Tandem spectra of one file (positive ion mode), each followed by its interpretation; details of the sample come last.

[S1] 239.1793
239.1789, 999 = C18H23+ (precursor)
155.0853, 121 = C12H11+ (loss of C6H12)
197.1320, 119 = C15H17+ (loss of C3H6)
183.1172, 100 = C14H15+ (loss of C4H8)
141.0700, 88 = C11H9+ (loss of C7H14)
221.1325, 83
169.1005, 63 = C13H13+ (loss of C5H10)
225.1330, 62
207.1211, 60
95.0859, 58 = C7H11+
89.0756, 55
73.9045, 51
134.9001, 50
56.9655, 48
Which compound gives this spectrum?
Tentative composition C18H23+. Retention 353 s.

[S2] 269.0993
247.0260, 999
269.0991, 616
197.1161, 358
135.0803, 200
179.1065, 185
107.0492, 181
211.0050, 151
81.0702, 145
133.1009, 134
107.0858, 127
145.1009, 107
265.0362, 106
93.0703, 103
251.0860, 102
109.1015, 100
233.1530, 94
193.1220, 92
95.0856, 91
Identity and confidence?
Tentative composition C17H17OS+. The call may need more than this one scan. Retention 162 s.

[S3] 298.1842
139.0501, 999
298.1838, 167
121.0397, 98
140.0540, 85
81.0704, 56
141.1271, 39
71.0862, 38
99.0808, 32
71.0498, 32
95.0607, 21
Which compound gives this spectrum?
By mass alone: 81.0704 C6H9+. No confident formula. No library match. Retention 166 s.

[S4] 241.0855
241.0858, 999 = C15H13O3+ (precursor)
195.0796, 200
223.0755, 115 = C15H11O2+ (loss of H2O)
167.0855, 108 = C13H11+ (loss of C2H2O3)
191.0335, 99
209.0439, 74
163.0390, 72 = C9H7O3+ (loss of C6H6)
107.0493, 69 = C7H7O+
198.0677, 59 = C13H10O2+•
186.1034, 50
185.0962, 50 = C13H13O+ (loss of C2O2)
213.0912, 49 = C14H13O2+ (loss of CO)
197.0594, 47 = C13H9O2+ (loss of C2H4O)
177.0696, 44 = C14H9+ (loss of CH2O2 + H2O)
194.0724, 44 = C14H10O+•
181.1017, 32
79.0546, 32 = C6H7+
107.0858, 32
What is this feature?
Composition C15H13O3+; not identified further. Retention 192 s.

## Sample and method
Organism: Rattus norvegicus
Instrument: Q Exactive
Method: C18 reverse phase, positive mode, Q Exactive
Extract: methanol-water methanol-water (1:1)
Strain: Sprague Dawley
Material: feces
Latitude and longitude as deposited: 42.06 N, 87.67 W
Treatment: control diet
Time: time point 2
Project: ONR Primary - Stool and Plasma
